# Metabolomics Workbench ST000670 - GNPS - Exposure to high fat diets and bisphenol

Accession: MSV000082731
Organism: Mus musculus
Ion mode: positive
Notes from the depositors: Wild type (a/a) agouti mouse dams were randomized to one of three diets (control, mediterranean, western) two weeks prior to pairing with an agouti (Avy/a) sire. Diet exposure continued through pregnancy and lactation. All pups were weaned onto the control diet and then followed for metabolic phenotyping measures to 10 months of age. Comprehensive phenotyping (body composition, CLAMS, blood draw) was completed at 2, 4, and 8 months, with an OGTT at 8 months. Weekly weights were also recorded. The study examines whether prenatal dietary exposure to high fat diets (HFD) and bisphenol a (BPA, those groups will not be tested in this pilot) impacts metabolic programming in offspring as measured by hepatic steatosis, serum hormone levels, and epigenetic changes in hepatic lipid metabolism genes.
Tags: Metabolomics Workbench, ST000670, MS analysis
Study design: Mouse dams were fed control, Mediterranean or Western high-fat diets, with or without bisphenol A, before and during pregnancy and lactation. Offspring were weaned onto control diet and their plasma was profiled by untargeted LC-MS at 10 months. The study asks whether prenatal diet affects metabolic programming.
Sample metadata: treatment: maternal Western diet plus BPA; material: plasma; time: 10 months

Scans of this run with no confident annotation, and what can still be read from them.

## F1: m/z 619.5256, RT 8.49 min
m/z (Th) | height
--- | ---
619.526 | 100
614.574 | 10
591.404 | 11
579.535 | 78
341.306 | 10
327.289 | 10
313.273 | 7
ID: Ion formula probably C37H72NaO5+.
Fragment ions: 313.273 = C19H37O3+ | 327.289 = C20H39O3+ | 341.306 = C21H41O3+ | 619.526 = C37H72NaO5+ (precursor)

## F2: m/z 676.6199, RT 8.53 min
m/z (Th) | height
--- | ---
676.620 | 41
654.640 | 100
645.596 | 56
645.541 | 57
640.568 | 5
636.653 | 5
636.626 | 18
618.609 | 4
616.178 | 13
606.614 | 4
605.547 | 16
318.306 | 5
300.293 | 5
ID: Likely inorganic or metal-containing ion.

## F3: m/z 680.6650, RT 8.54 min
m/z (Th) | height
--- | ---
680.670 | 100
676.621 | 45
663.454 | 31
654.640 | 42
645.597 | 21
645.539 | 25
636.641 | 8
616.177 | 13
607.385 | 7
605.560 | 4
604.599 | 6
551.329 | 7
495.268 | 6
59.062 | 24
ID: Likely inorganic or metal-containing ion. This scan alone may not settle the call.

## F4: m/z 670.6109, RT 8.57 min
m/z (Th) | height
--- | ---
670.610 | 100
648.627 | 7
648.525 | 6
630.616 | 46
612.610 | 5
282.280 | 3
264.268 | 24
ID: A weak lead: Cer 42:2;O2, C42H81NO3, [M+Na]+.
Fragment ions: 282.280 = C18H36NO+ | 670.610 = C42H81NNaO3+ (precursor)

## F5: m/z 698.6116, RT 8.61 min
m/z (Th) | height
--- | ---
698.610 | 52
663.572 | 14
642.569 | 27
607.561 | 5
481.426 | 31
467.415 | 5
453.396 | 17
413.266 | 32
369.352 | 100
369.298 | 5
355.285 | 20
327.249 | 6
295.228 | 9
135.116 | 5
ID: A weak lead: CE 18:2;O2, C45H76O4, [M+NH4]+.
Fragment ions: 135.116 = C10H15+ | 295.228 = C18H31O3+ | 355.285 = C21H39O4+ | 369.298 = C22H41O4+ | 369.352 = C27H45+ | 453.396 = C28H53O4+ | 481.426 = C30H57O4+ | 663.572 = C45H75O3+ loss of H2O + NH3 | 698.610 = C45H80NO4+ (precursor)

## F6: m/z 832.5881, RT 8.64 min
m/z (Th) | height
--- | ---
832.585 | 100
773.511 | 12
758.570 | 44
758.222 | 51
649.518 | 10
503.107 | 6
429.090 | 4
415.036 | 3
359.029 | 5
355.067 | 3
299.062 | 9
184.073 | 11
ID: Ion formula probably C48H83NO8P+. This scan alone may not settle the call.

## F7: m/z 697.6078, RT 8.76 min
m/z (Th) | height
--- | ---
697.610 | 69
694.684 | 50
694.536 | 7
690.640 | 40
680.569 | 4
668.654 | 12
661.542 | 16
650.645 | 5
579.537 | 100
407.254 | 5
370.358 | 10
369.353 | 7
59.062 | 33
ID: Likely inorganic or metal-containing ion.

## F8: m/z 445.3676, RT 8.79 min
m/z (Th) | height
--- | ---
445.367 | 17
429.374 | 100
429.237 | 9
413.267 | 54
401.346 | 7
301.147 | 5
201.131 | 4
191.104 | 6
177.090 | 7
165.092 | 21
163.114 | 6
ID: Ion formula probably C29H49O3+. This scan alone may not settle the call.

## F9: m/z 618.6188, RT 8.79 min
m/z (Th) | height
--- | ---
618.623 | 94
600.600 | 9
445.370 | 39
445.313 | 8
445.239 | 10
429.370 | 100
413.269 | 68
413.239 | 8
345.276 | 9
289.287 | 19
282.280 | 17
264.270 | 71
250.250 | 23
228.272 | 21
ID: Ion formula probably C41H80NO2+. Some main peaks are unassigned, so the spectrum may be mixed.

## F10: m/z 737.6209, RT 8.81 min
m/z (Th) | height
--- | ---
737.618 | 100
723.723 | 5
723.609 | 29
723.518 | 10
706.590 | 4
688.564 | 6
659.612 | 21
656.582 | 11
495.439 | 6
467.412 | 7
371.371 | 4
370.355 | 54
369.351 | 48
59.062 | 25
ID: Ion formula probably C47H81N2O4+. Another ion of the same compound would help confirm this.
Fragment ions: 59.062 = C2H7N2+ | 467.412 = C29H55O4+ | 495.439 = C31H59O4+ | 656.582 = C46H74NO+ loss of CH7NO3 | 688.564 = C46H74NO3+ loss of CH7NO | 723.609 = C46H79N2O4+ loss of CH2 | 737.618 = C47H81N2O4+ (precursor)

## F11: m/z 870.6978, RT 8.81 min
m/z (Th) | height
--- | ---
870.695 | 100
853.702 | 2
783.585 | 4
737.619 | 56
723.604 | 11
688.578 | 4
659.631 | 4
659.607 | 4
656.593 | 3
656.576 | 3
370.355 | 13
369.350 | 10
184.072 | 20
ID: A weak lead: PC 42:2, C50H97NO8P, [M]+.
Fragment ions: 184.072 = C5H15NO4P+ | 369.350 = C27H45+ | 656.576 = C39H79NO4P+ | 659.607 = C40H84O4P+ | 723.604 = C44H84O5P+ | 737.619 = C45H86O5P+ | 870.695 = C50H97NO8P+ (precursor)

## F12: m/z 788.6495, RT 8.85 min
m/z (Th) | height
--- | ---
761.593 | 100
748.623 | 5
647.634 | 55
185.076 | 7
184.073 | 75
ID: Composition C45H91NO7P+; not identified further. Class: Glycerophospholipids.
Fragment ions: 184.073 = C5H15NO4P+ | 647.634 = C43H83O3+ | 748.623 = C42H87NO7P+ loss of C3H4

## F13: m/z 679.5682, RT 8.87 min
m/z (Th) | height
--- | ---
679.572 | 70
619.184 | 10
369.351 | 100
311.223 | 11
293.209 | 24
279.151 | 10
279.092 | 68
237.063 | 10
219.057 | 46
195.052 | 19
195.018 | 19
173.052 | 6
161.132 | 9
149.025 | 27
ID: Ion formula probably C45H75O4+. This scan alone may not settle the call.

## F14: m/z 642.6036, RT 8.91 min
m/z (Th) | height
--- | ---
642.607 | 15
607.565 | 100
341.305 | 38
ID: Ion formula probably C39H80NO5+.
Fragment ions: 341.305 = C21H41O3+ | 607.565 = C39H75O4+ loss of H2O + NH3 | 642.607 = C39H80NO5+ (precursor)

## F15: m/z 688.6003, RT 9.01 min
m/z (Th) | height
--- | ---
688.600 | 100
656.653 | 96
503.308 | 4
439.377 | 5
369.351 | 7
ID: Composition C42H83KNO3+; not identified further. Another ion of the same compound would help confirm this.
